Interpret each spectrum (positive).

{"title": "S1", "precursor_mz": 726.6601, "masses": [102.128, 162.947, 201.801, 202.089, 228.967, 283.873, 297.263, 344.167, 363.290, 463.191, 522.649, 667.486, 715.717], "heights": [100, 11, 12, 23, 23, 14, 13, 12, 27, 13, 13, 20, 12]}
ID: Tentative composition C44H88NO6+. Retention 560 s. CE 23.

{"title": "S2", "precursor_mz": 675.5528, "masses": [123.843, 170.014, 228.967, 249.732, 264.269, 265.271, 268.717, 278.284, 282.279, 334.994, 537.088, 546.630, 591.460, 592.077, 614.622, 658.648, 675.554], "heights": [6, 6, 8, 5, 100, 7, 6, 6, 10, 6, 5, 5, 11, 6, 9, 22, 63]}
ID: Ion formula C40H76NaO6+; adduct and structure open. Another ion of the same compound would help confirm this. Some main peaks are unassigned, so the spectrum may be mixed. Retention 561 s. CE 23.

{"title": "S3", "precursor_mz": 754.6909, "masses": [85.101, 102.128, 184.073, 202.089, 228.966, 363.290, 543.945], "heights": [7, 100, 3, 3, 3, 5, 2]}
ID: Tentative composition C46H92NO6+. Estimated probability 0.87. Retention 562 s. CE 23.
Assigned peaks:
- 363.290 C23H39O3+
- 85.101 C6H13+

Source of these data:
Organism: Homo sapiens
Instrument: Thermo Orbitrap Exploris 240
This injection: strain: HFF-hTERT fibroblasts; material: cultured fibroblast cells; treatment: HCMV infection (TB40/E-GFP); time: 48 hours post infection
Study: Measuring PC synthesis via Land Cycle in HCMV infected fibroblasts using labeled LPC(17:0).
